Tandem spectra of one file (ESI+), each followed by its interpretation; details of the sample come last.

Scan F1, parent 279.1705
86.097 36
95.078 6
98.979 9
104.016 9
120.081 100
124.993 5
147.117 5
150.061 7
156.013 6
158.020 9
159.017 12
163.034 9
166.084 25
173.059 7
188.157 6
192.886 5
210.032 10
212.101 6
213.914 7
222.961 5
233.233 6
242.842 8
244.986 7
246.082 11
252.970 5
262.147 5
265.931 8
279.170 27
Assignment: Likely formula C15H22N2O3 ([M+H]+, ion C15H23N2O3+). Observed at 2.5 min.
Chance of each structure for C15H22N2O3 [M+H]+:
  H-Leu-Phe-OH, CC(C)CC(N)C(=O)NC(Cc1ccccc1)C(=O)O (10%)
  other (90%)
Peaks:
  86.097 = C5H12N+
  120.081 = C8H10N+
  147.117 = C11H15+
  279.170 = precursor

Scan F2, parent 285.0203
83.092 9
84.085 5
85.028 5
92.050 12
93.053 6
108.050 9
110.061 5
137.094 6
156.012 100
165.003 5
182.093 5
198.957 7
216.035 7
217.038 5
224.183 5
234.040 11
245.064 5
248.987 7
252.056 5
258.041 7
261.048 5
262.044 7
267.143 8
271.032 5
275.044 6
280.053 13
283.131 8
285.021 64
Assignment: [M+H]+ of C10H9ClN4O2S; best candidate, uncertain: Sulfachloropyridazine, Nc1ccc(S(=O)(=O)Nc2ccc(Cl)nn2)cc1. Observed at 2.6 min.
Chance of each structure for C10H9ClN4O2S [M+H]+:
  Sulfachloropyridazine, Nc1ccc(S(=O)(=O)Nc2ccc(Cl)nn2)cc1 (56%)
  Sulfaclozine, Nc1ccc(S(=O)(=O)Nc2cncc(Cl)n2)cc1 (29%)
  other (15%)
Peaks:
  85.028 = C4H5O2+
  92.050 = C6H6N+
  110.061 = C6H8NO+
  156.012 = C6H6NO2S+
  285.021 = precursor

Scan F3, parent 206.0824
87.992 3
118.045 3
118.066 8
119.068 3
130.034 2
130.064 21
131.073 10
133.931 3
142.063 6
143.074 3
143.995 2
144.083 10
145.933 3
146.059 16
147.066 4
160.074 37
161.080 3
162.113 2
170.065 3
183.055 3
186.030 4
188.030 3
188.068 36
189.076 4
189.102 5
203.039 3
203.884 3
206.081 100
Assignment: The ion is C11H12NO3+. A better scan would help confirm this. Observed at 2.6 min.

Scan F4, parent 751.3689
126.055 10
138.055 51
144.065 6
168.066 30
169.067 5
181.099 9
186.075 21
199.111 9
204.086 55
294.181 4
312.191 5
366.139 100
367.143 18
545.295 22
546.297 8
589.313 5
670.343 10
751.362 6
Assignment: Low-mass fragments fit 144.065 C6H10NO3+, 126.055 C6H8NO2+. Observed at 2.6 min.

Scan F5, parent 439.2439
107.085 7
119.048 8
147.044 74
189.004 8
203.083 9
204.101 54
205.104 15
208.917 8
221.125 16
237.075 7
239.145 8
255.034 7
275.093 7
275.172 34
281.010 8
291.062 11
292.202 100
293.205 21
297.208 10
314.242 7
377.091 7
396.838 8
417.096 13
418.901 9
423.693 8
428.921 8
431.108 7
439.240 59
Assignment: Low-mass fragments fit 107.085 C8H11+. Observed at 2.7 min.

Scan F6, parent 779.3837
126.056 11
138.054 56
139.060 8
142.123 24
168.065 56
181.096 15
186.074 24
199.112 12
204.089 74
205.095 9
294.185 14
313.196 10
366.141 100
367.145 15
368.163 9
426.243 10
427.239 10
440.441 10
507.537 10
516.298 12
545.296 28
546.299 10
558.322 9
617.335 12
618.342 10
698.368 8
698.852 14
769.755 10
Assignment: Low-mass fragments fit 126.056 C6H8NO2+. Observed at 2.8 min.

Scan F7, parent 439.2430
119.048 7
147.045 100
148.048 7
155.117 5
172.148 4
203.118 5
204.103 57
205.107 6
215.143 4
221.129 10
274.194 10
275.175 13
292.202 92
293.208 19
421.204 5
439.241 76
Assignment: Tentative composition C25H32N3O4+. What was isolated is the M+1 isotope of that ion. Observed at 2.8 min.

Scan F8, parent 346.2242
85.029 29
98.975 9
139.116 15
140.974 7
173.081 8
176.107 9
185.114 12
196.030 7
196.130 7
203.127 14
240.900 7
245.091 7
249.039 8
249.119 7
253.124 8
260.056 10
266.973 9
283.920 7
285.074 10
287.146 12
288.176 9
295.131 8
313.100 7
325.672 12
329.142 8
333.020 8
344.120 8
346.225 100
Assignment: Tentative composition C17H32NO6+. A better scan would help confirm this. Observed at 2.9 min.

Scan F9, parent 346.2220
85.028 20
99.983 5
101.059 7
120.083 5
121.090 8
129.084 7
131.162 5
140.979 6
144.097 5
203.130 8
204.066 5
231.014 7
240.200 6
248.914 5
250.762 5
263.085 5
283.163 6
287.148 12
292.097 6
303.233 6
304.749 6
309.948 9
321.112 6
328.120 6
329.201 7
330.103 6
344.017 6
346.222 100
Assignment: Tentative composition C17H32NO6+. A better scan would help confirm this. Observed at 2.9 min.

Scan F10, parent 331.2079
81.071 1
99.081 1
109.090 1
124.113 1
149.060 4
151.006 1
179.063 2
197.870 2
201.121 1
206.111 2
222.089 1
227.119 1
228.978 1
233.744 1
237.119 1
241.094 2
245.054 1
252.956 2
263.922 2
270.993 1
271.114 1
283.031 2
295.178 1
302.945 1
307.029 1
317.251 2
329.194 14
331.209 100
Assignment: Low-mass fragments fit 124.113 C8H14N+, 99.081 C6H11O+, 81.071 C6H9+. Observed at 3.1 min.

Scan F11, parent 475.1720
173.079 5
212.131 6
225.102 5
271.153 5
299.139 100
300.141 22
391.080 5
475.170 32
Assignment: Losses from the precursor: C6H8O6 to 299.139. Observed at 3.4 min.

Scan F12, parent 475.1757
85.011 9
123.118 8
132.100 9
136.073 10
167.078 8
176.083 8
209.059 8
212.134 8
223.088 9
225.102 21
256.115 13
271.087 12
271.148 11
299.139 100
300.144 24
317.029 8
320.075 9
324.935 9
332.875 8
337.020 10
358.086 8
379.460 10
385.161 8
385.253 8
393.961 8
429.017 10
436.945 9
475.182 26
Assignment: No confident match or formula. Observed at 3.4 min.

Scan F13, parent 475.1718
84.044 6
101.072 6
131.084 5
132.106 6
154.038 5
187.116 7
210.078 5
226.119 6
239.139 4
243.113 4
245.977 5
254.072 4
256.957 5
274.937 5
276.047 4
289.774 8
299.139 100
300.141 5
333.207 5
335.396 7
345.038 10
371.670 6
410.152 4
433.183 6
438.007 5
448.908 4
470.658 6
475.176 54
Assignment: Losses from the precursor: C6H8O6 to 299.139. Low-mass fragments fit 101.072 C4H9N2O+, 84.044 C4H6NO+. Observed at 3.4 min.

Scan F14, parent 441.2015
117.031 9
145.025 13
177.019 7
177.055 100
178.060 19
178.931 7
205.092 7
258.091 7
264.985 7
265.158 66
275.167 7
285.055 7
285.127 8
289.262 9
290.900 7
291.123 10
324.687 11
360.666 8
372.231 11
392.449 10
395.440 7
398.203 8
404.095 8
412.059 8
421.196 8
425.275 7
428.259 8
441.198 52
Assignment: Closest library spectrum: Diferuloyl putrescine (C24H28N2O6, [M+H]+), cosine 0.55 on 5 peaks; too weak to name it. Observed at 3.5 min.

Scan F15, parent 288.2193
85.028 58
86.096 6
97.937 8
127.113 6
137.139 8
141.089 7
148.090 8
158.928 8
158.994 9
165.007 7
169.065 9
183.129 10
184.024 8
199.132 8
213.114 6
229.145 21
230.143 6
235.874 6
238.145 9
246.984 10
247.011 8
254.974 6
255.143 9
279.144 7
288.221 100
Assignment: Losses from the precursor: C3H9N to 229.145. Low-mass fragments fit 86.096 C5H12N+, 85.028 C4H5O2+. Observed at 3.6 min.

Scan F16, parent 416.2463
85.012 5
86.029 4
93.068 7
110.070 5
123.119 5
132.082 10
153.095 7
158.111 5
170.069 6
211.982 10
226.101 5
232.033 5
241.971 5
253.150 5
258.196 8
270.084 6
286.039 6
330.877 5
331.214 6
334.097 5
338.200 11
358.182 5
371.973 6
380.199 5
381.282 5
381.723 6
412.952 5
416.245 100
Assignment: Tentative composition C24H34NO5+. A better scan would help confirm this. Observed at 3.7 min.

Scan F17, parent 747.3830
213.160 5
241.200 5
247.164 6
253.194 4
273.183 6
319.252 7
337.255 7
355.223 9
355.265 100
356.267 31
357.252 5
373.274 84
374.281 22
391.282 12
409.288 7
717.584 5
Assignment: Likely formula C36H58O16 ([M+H]+, ion C36H59O16+). Observed at 3.8 min.
Peaks:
  253.194 = C19H25+
  355.265 = C24H35O2+
  373.274 = C24H37O3+
  374.281 = C24H38O3+•
  409.288 = C31H37+

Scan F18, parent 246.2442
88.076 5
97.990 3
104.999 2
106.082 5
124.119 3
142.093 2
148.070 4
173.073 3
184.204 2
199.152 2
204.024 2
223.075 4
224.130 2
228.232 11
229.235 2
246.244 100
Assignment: The ion is C14H32NO2+. A better scan would help confirm this. Observed at 3.9 min.

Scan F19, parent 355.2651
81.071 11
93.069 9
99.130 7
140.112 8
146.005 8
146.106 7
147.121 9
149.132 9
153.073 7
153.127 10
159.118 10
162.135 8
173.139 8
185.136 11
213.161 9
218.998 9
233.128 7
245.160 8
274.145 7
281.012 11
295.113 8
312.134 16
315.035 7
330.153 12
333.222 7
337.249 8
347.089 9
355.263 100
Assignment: The ion is C24H35O2+. A better scan would help confirm this. Observed at 4.0 min.

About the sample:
Source: Homo sapiens
Acquired on: impact
Preparation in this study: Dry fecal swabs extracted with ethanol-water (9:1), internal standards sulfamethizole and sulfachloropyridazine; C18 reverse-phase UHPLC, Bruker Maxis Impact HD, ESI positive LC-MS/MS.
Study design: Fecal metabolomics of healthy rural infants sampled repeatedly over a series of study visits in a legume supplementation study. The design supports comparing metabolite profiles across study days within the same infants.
Sample metadata: method: C18 reverse phase, ESI positive, Maxis Impact HD; extract: ethanol-water (9:1); time: day 0; material: feces; clinical group: healthy
Data set: Malawi Legume Study
MassIVE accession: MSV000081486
